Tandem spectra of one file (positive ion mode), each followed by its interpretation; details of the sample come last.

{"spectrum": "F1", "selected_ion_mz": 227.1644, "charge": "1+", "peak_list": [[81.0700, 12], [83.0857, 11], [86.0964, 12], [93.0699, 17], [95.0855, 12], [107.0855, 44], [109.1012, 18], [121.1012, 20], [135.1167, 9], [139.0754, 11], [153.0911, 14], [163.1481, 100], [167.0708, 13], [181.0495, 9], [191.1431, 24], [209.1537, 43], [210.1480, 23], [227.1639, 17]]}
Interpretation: Neutral losses: H2O to 209.1537, 2 H2O to 191.1431, CH2O2 + H2O to 163.1481. Low-mass fragments fit 163.1481 C12H19+, 135.1167 C10H15+, 121.1012 C9H13+, 109.1012 C8H13+, 107.0855 C8H11+, 95.0855 C7H11+, 93.0699 C7H9+, 83.0857 C6H11+, 81.0700 C6H9+. No formula scored well. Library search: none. RT 184 s.

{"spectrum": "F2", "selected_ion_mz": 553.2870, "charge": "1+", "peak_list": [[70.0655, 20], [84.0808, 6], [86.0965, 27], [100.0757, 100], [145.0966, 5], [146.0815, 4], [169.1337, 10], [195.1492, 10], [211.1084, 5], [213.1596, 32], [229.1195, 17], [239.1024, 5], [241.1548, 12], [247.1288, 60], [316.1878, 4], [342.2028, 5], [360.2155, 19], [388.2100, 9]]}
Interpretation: Tentative composition C26H41N4O9+. (p = 0.50). RT 185 s.
Fragment ions: 342.2028 C16H28N3O5+; 247.1288 C10H19N2O5+; 241.1548 C12H21N2O3+; 239.1024 C11H15N2O4+; 213.1596 C11H21N2O2+; 211.1084 C10H15N2O3+; 195.1492 C11H19N2O+; 169.1337 C9H17N2O+; 146.0815 C6H12NO3+; 145.0966 C6H13N2O2+; 100.0757 C5H10NO+; 86.0965 C5H12N+; 84.0808 C5H10N+; 70.0655 C4H8N+

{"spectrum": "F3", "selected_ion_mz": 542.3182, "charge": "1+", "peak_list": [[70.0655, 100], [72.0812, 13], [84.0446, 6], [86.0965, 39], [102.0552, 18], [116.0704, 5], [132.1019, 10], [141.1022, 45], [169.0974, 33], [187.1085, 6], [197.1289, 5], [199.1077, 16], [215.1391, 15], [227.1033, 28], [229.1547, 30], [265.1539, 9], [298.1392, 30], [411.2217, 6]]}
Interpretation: C25H44N5O8+; most likely C25H43N5O8 as [M+H]+. No structure assigned. (p = 0.76). RT 183 s.
Fragment ions: 298.1392 C13H20N3O5+; 265.1539 C14H21N2O3+; 229.1547 C11H21N2O3+; 227.1033 C10H15N2O4+; 215.1391 C10H19N2O3+; 199.1077 C9H15N2O3+; 197.1289 C10H17N2O2+; 187.1085 C8H15N2O3+; 169.0974 C8H13N2O2+; 141.1022 C7H13N2O+; 132.1019 C6H14NO2+; 116.0704 C5H10NO2+; 102.0552 C4H8NO2+; 86.0965 C5H12N+; 84.0446 C4H6NO+; 72.0812 C4H10N+; 70.0655 C4H8N+

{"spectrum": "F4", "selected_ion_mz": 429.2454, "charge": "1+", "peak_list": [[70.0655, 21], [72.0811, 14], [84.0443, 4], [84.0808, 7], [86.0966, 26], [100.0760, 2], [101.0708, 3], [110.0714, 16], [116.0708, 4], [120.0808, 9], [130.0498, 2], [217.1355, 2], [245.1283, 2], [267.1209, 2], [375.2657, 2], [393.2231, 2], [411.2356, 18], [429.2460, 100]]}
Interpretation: Neutral losses: H2O to 411.2356. Tentative formulas, best first: C18H33N6O6+ (score 0.67, explains 87%). The first would be C18H32N6O6 as [M+H]+. If C18H33N6O6+: fragment formulas: 411.2356 C18H31N6O5+, 393.2231 C18H29N6O4+, 267.1209 C10H15N6O3+, 130.0498 C5H8NO3+, 120.0808 C8H10N+, 116.0708 C5H10NO2+, 110.0714 C5H8N3+, 101.0708 C4H9N2O+, 100.0760 C5H10NO+, 86.0966 C5H12N+, 84.0808 C5H10N+, 84.0443 C4H6NO+, 72.0811 C4H10N+, 70.0655 C4H8N+. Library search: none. RT 183 s.

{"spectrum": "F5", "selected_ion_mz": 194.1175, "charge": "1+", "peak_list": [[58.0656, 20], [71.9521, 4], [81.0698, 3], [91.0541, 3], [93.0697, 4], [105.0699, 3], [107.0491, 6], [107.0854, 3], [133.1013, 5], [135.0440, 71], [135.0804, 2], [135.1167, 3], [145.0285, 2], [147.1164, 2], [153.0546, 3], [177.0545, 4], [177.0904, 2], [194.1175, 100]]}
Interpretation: Tentatively (4-carboxyphenyl)methyl-trimethylazanium, C[N+](C)(C)Cc1ccc(C(=O)O)cc1 or a related isomer (C11H16NO2, [M]+). (p = 0.51). RT 183 s.
Chance of each structure for C11H16NO2 [M]+: (4-carboxyphenyl)methyl-trimethylazanium, C[N+](C)(C)Cc1ccc(C(=O)O)cc1: 0.33; (3-carboxyphenyl)methyl-trimethylazanium, C[N+](C)(C)Cc1cccc(C(=O)O)c1: 0.06; not listed: 0.61
Fragment ions: 194.1175 C11H16NO2+ precursor; 135.1167 C10H15+; 135.0440 C8H7O2+; 133.1013 C10H13+; 107.0491 C7H7O+; 105.0699 C8H9+; 93.0697 C7H9+; 58.0656 C3H8N+

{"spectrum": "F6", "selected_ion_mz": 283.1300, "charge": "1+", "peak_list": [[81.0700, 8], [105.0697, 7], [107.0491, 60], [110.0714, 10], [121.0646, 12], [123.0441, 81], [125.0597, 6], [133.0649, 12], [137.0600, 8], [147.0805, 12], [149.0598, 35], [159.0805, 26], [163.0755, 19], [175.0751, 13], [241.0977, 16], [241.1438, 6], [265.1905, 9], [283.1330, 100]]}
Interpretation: C18H19O3+; most likely C18H18O3 as [M+H]+. No structure assigned. (p = 0.76). RT 188 s.
Chance of each structure for C18H18O3 [M+H]+: Oc1ccc(C2Oc3ccc(O)cc3C3CCCC32)cc1: 0.16; not listed: 0.84
Fragment ions: 283.1330 C18H19O3+ precursor; 175.0751 C11H11O2+; 163.0755 C10H11O2+; 159.0805 C11H11O+; 149.0598 C9H9O2+; 147.0805 C10H11O+; 137.0600 C8H9O2+; 133.0649 C9H9O+; 125.0597 C7H9O2+; 123.0441 C7H7O2+; 121.0646 C8H9O+; 107.0491 C7H7O+; 105.0697 C8H9+; 81.0700 C6H9+

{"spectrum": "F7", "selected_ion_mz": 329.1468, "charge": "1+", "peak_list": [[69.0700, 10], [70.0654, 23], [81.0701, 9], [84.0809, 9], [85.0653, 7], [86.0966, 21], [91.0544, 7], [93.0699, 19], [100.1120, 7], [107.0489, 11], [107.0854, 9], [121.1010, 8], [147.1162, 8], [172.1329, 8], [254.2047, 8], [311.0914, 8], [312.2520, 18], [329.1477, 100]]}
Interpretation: Tentative composition C16H22N2NaO4+. Another ion of the same compound would help confirm this. (p = 0.69). RT 188 s.
Fragment ions: 329.1477 C16H22N2NaO4+ precursor; 172.1329 C9H18NO2+; 147.1162 C11H15+; 121.1010 C9H13+; 107.0854 C8H11+; 107.0489 C7H7O+; 100.1120 C6H14N+; 93.0699 C7H9+; 91.0544 C7H7+; 86.0966 C5H12N+; 85.0653 C5H9O+; 84.0809 C5H10N+; 81.0701 C6H9+; 70.0654 C4H8N+; 69.0700 C5H9+

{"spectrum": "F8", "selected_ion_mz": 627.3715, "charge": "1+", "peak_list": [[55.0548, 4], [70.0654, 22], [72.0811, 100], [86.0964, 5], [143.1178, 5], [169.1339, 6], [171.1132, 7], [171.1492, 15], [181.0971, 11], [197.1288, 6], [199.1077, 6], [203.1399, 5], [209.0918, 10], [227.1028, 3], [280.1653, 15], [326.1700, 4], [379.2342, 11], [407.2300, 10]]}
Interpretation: C29H51N6O9+; most likely C29H50N6O9 as [M+H]+. No structure assigned. (p = 0.77). RT 184 s.
Chance of each structure for C29H50N6O9 [M+H]+: CC(C)CC(NC(=O)C(C)NC(=O)C(NC(=O)C(NC(=O)C1CCCN1C(=O)C(N)CCC(=O)O)C(C)C)C(C)C)C(=O)O (in silico): 0.12; not listed: 0.88
Fragment ions: 407.2300 C20H31N4O5+; 280.1653 C14H22N3O3+; 209.0918 C10H13N2O3+; 203.1399 C9H19N2O3+; 199.1077 C9H15N2O3+; 197.1288 C10H17N2O2+; 181.0971 C9H13N2O2+; 171.1492 C9H19N2O+; 171.1132 C8H15N2O2+; 169.1339 C9H17N2O+; 143.1178 C7H15N2O+; 86.0964 C5H12N+; 72.0811 C4H10N+; 70.0654 C4H8N+; 55.0548 C4H7+

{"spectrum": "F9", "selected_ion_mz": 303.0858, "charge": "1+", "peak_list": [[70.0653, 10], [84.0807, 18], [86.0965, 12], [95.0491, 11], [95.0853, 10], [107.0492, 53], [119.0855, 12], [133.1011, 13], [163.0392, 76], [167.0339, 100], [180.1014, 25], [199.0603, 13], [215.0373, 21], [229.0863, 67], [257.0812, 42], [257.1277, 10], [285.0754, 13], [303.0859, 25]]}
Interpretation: Neutral losses: H2O to 285.0754, CH2O2 to 257.0812, C2H2O3 to 229.0863. Low-mass fragments fit 133.1011 C10H13+, 119.0855 C9H11+, 107.0492 C7H7O+, 95.0853 C7H11+, 95.0491 C6H7O+, 86.0965 C5H12N+, 84.0807 C5H10N+, 70.0653 C4H8N+. Commonly read as 84.0807 (lysine or pipecolate immonium), though other structures fit. No formula scored well. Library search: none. RT 186 s.

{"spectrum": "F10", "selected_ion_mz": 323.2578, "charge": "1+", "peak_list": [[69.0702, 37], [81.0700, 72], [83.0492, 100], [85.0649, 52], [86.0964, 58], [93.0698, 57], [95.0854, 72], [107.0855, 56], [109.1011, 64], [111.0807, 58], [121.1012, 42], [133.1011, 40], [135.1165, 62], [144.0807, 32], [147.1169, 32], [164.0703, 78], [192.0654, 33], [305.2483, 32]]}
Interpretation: Neutral losses: H2O to 305.2483. Low-mass fragments fit 147.1169 C11H15+, 135.1165 C10H15+, 133.1011 C10H13+, 121.1012 C9H13+, 111.0807 C7H11O+, 109.1011 C8H13+, 107.0855 C8H11+, 95.0854 C7H11+, 93.0698 C7H9+, 86.0964 C5H12N+, 85.0649 C5H9O+, 83.0492 C5H7O+, 81.0700 C6H9+, 69.0702 C5H9+. Commonly read as 86.0964 (leucine or isoleucine immonium), though other structures fit. No formula scored well. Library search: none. RT 182 s.

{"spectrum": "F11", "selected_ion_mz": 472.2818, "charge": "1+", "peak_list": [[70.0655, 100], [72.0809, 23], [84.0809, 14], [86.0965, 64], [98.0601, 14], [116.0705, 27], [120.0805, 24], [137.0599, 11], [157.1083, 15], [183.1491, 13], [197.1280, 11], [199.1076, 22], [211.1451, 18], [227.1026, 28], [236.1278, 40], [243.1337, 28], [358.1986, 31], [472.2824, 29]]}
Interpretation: Low-mass fragments fit 157.1083 C6H13N4O+, 120.0805 C8H10N+, 116.0705 C5H10NO2+, 98.0601 C5H8NO+, 86.0965 C5H12N+, 84.0809 C5H10N+, 72.0809 C4H10N+, 70.0655 C4H8N+. Commonly read as 120.0805 (phenylalanine immonium), 86.0965 (leucine or isoleucine immonium), 70.0655 (proline immonium), though other structures fit. No formula scored well. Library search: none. RT 184 s.

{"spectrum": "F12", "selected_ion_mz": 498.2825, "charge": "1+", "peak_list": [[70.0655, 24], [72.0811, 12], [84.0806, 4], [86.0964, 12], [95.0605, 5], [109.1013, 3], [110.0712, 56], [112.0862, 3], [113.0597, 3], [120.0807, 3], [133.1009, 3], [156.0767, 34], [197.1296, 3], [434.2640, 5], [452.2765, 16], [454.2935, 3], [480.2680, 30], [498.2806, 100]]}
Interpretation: Neutral losses: CH2O2 to 452.2765. Low-mass fragments fit 156.0767 C6H10N3O2+, 120.0807 C8H10N+, 113.0597 C6H9O2+, 110.0712 C5H8N3+, 109.1013 C8H13+, 95.0605 C5H7N2+, 86.0964 C5H12N+, 84.0806 C5H10N+, 72.0811 C4H10N+, 70.0655 C4H8N+. Commonly read as 110.0712 (histidine immonium), 86.0964 (leucine or isoleucine immonium), 70.0655 (proline immonium), though other structures fit. No formula scored well. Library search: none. RT 183 s.

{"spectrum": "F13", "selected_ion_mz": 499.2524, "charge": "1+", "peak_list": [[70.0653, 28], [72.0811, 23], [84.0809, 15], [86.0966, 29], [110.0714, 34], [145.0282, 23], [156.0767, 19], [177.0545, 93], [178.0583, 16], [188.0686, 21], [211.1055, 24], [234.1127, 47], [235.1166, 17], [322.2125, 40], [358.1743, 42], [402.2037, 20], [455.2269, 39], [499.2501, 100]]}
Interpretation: C24H36N4NaO6+; most likely C24H36N4O6 as [M+Na]+. No structure assigned. (p = 0.79). RT 188 s.
Fragment ions: 499.2501 C24H36N4NaO6+ precursor; 358.1743 C17H25N3NaO4+; 322.2125 C17H28N3O3+; 234.1127 C13H16NO3+; 211.1055 C8H16N2NaO3+; 188.0686 C9H11NNaO2+; 177.0545 C10H9O3+; 156.0767 C6H10N3O2+; 145.0282 C9H5O2+; 110.0714 C5H8N3+; 86.0966 C5H12N+; 84.0809 C5H10N+; 72.0811 C4H10N+; 70.0653 C4H8N+

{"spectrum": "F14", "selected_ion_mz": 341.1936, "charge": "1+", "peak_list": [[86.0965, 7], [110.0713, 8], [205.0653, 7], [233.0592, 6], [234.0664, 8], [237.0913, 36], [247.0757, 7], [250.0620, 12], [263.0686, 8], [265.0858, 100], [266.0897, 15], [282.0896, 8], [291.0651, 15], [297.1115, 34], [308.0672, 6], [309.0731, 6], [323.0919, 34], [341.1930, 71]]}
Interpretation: Low-mass fragments fit 110.0713 C5H8N3+, 86.0965 C5H12N+. No formula scored well. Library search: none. RT 186 s.

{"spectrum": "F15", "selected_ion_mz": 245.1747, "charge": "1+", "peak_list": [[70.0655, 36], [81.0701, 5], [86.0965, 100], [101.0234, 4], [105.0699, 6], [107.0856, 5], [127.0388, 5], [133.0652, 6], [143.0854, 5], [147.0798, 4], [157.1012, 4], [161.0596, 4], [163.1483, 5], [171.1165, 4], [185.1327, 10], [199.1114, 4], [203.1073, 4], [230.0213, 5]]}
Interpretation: Low-mass fragments fit 86.0965 C5H12N+, 81.0701 C6H9+, 70.0655 C4H8N+. Commonly read as 86.0965 (leucine or isoleucine immonium), 70.0655 (proline immonium), though other structures fit. No formula scored well. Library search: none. RT 185 s.

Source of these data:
Organism: Homo sapiens
Acquired on: Q Exactive
Preparation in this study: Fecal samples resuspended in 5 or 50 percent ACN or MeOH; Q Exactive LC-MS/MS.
Sample metadata: extract: 5% acetonitrile; material: feces
Study: Fecal characterization test dataset
